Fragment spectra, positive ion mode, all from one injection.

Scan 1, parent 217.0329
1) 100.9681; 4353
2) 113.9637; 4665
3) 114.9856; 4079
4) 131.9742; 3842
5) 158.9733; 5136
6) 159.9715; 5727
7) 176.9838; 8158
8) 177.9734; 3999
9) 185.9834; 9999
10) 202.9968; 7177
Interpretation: Reads as inorganic or metal-containing ion. Confidence 0.65. RT 901 s.

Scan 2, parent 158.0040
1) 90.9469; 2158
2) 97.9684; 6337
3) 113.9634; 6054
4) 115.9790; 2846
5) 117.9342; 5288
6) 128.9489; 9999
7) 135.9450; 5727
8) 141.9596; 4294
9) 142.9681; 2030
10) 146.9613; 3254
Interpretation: Reads as inorganic or metal-containing ion. Confidence 0.80. RT 901 s.

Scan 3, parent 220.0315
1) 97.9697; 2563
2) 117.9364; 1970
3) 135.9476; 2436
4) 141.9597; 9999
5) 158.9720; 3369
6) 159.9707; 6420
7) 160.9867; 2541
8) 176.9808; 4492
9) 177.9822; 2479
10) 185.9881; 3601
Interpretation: Reads as inorganic or metal-containing ion. Confidence 0.65. RT 900 s.

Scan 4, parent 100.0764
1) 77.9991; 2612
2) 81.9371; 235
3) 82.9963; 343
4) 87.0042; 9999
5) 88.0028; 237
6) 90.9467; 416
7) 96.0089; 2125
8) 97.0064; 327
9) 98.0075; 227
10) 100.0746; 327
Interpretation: Ion formula probably C5H10NO+. Some main peaks are unassigned, so the spectrum may be mixed. RT 901 s.

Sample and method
Sample origin: Homo sapiens
Mass spectrometer: maXis 4G
Preparation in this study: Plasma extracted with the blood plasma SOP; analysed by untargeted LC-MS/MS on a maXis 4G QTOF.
Clinical group: healthy
Material: blood plasma
Dataset: Nobel twin study blood plasma
